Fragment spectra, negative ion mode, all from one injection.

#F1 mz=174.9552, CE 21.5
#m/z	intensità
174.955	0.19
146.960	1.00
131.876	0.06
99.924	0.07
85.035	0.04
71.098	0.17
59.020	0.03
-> Reads as inorganic or metal-containing ion. This scan alone may not settle the call. RT = 27.5 min

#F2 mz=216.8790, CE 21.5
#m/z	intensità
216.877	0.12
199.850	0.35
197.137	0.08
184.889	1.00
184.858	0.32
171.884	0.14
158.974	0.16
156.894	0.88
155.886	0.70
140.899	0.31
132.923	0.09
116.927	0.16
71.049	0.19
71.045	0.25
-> Reads as inorganic or metal-containing ion. RT = 27.5 min

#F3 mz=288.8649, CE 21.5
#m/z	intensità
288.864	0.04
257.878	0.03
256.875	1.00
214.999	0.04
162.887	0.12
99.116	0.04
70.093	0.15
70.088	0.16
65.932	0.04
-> Reads as inorganic or metal-containing ion. This scan alone may not settle the call. RT = 27.5 min

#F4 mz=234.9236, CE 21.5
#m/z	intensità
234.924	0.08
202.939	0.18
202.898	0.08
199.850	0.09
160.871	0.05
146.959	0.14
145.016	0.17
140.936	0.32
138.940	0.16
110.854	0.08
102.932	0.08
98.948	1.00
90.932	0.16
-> Reads as inorganic or metal-containing ion. RT = 27.5 min

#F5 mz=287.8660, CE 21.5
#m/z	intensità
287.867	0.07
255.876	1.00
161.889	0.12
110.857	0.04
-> Reads as inorganic or metal-containing ion. This scan alone may not settle the call. RT = 27.5 min

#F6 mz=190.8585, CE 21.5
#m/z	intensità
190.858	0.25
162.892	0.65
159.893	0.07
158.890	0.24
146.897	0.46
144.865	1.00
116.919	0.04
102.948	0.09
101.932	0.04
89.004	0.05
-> Reads as inorganic or metal-containing ion. The spectrum may be mixed. RT = 27.5 min

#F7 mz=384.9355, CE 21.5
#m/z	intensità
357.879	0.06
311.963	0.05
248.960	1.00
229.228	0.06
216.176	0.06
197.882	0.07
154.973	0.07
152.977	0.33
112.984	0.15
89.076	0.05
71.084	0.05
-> Reads as inorganic or metal-containing ion. RT = 27.5 min

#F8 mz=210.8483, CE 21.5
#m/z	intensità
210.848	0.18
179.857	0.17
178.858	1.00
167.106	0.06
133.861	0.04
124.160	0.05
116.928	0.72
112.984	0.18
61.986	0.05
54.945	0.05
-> Reads as inorganic or metal-containing ion. The spectrum may be mixed. RT = 27.5 min

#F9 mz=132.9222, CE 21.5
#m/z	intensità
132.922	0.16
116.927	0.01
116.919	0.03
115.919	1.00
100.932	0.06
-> Reads as inorganic or metal-containing ion. This scan alone may not settle the call. RT = 27.6 min

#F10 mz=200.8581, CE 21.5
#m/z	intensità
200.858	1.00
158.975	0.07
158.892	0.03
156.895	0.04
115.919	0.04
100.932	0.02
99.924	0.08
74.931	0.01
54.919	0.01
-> Reads as inorganic or metal-containing ion. RT = 27.6 min

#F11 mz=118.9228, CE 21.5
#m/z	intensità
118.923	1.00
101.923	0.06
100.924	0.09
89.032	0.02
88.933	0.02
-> Reads as inorganic or metal-containing ion. The spectrum may be mixed. RT = 27.6 min

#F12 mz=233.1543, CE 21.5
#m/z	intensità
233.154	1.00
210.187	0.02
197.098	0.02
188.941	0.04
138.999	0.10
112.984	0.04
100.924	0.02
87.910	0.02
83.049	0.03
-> Reads as inorganic or metal-containing ion. This scan alone may not settle the call. RT = 27.6 min

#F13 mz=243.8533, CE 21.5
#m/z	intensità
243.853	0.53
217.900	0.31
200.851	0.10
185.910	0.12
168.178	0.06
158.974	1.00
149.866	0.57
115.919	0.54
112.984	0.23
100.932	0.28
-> Reads as inorganic or metal-containing ion. The spectrum may be mixed. RT = 27.6 min

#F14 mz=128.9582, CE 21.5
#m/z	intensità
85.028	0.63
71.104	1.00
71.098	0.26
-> Reads as inorganic or metal-containing ion. This scan alone may not settle the call. The spectrum may be mixed. RT = 27.6 min

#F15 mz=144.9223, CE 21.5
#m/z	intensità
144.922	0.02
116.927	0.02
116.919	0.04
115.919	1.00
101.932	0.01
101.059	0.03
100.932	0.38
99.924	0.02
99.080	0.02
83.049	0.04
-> Reads as inorganic or metal-containing ion. RT = 27.6 min

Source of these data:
Organism or sample type: Solanum lycopersicum
Acquired on: Thermo Q Exactive Plus Orbitrap
Preparation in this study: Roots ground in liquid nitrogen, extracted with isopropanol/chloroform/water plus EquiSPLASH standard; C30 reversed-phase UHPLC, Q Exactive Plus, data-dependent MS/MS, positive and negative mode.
Sample metadata: treatment: control (no waterlogging); material: roots; method: C30 reversed phase, negative mode; extract: isopropanol/chloroform/methanol lipid extraction; strain: Moneymaker
Data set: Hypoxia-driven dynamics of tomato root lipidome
